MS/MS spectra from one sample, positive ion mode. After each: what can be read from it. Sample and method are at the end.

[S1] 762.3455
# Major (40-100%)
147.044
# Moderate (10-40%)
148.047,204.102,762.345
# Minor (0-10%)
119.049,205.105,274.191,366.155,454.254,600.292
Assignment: C37H52N3O14+; most likely C37H51N3O14 as [M+H]+. No structure assigned. Estimated probability 0.86. RT = 1.8 min.
Assigned peaks: 119.049 = C8H7O+ | 147.044 = C9H7O2+ | 204.102 = C12H14NO2+ | 274.191 = C16H24N3O+ | 366.155 = C18H24NO7+ | 454.254 = C22H36N3O7+ | 600.292 = C31H42N3O9+ | 762.345 = precursor
Structure candidates for C37H51N3O14 [M+H]+, most likely first: O=C(C=Cc1ccc(OC2OC(CO)C(O)C(O)C2O)cc1)NCCCCNCCCNC(=O)C=Cc1ccc(OC2OC(CO)C(O)C(O)C2O)cc1 (in silico), p=13% | other, p=87%

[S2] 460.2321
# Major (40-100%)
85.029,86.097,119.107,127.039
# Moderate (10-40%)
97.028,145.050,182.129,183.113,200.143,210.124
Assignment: Low-mass fragments fit 119.107 C6H15O2+, 86.097 C5H12N+, 85.029 C4H5O2+. RT = 1.8 min

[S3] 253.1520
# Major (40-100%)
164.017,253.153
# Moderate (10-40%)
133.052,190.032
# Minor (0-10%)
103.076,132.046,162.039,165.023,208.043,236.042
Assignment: Tentative composition C11H22N2NaO3+. This ion alone may not settle the call. Much of the strong signal is not assigned to this ion. RT = 1.7 min

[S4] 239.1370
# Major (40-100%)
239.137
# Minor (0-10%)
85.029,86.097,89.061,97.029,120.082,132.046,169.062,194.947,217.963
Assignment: Composition C10H20N2NaO3+; not identified further. This ion alone may not settle the call. RT = 1.8 min

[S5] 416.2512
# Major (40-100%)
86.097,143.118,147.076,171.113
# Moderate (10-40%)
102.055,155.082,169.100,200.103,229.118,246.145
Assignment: Low-mass fragments fit 147.076 C5H11N2O3+, 102.055 C4H8NO2+, 86.097 C5H12N+. RT = 1.8 min

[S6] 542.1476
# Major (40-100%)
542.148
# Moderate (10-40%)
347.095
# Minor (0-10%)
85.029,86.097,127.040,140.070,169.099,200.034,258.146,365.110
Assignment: C21H29NNaO14+; most likely C21H29NO14 as [M+Na]+. No structure assigned. This ion alone may not settle the call. Estimated probability 0.90. RT = 1.8 min.
Assigned peaks: 85.029 = C4H5O2+ | 86.097 = C5H12N+ | 140.070 = C7H10NO2+ | 200.034 = C11H6NO3+ | 258.146 = C14H21NNaO2+ | 347.095 = C12H20NaO10+ | 542.148 = precursor

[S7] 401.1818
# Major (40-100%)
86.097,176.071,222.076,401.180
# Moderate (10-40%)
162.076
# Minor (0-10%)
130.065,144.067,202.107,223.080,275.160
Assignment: Ranked ion formulas (unconfirmed): C20H25N4O5+ 0.78. The first would be C20H24N4O5 as [M+H]+. If C20H25N4O5+: main product ions: 222.076 C11H12NO4+, 202.107 C9H16NO4+, 176.071 C10H10NO2+, 162.076 C6H12NO4+, 130.065 C9H8N+, 86.097 C5H12N+. RT = 1.8 min

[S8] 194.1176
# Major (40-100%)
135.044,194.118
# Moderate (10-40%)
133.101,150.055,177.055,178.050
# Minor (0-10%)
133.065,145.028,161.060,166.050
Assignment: Tentative composition C11H16NO2+. Estimated probability 0.78. RT = 1.8 min.
Assigned peaks: 133.065 = C9H9O+ (loss of C2H7NO) | 133.101 = C10H13+ (loss of CH3NO2) | 135.044 = C8H7O2+ (loss of C3H9N) | 150.055 = C8H8NO2+ (loss of C3H8) | 194.118 = precursor

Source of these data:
Species: Zea mays
Mass spectrometer: Q-Exactive
Preparation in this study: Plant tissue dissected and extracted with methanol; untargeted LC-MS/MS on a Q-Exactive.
Material: corn plant tissue
Extract: methanol
Treatment: untreated control
Project: Corn-Bacillus Interaction V
Accession: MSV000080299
